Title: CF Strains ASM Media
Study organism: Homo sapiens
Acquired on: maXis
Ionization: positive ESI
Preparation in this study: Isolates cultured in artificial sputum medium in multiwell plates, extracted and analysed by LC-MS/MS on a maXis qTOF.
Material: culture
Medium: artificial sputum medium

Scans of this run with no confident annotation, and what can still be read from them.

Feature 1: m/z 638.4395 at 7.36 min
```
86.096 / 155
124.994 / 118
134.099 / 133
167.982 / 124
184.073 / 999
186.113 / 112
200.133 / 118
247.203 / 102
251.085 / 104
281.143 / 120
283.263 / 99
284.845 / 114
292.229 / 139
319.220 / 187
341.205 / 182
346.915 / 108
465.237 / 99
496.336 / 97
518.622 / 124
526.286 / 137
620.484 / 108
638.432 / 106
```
Ion formula probably C32H65NO9P+.
Peaks: 86.096: C5H12N+; 184.073: C5H15NO4P+; 186.113: C9H16NO3+; 283.263: C18H35O2+; 292.229: C18H30NO2+; 496.336: C24H51NO7P+ (loss of C8H14O2); 638.432: C32H65NO9P+ (precursor)

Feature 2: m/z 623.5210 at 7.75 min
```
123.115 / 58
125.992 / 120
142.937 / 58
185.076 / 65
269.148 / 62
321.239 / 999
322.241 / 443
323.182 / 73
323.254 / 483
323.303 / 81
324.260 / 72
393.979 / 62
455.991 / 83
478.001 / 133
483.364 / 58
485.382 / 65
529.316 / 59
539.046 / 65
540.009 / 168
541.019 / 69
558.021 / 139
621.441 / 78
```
Ion formula C36H72NaO6+; adduct and structure open. This scan alone may not settle the call.
Peaks: 321.239: C18H34NaO3+; 323.254: C18H36NaO3+; 483.364: C26H52NaO6+ (loss of C10H20)

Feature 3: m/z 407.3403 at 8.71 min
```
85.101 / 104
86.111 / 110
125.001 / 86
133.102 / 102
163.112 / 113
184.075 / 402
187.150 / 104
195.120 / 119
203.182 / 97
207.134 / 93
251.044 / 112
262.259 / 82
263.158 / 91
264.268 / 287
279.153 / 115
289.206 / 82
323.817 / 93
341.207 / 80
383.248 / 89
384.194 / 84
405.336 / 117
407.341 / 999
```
By mass alone: 133.102 C10H13+, 85.101 C6H13+.

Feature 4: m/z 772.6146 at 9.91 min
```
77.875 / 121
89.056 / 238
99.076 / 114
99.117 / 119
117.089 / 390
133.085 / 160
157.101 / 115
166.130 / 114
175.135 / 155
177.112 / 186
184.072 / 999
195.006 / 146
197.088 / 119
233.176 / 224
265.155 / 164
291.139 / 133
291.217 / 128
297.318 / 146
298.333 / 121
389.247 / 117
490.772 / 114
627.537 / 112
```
By mass alone: 157.101 C12H13+, 99.117 C7H15+.

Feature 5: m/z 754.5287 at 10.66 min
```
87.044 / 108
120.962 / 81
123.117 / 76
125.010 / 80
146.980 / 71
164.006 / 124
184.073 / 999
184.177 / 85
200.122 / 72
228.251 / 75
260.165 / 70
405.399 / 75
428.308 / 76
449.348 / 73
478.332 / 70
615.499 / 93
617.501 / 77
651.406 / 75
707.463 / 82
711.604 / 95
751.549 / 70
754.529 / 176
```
By mass alone: 123.117 C9H15+, 87.044 C4H7O2+.

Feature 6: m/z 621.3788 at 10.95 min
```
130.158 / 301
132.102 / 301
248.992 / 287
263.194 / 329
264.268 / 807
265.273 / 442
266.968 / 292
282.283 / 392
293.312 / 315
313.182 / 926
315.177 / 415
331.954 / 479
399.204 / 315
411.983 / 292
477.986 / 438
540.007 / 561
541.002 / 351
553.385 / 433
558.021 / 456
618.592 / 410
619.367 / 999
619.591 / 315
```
By mass alone: 130.158 C8H20N+.
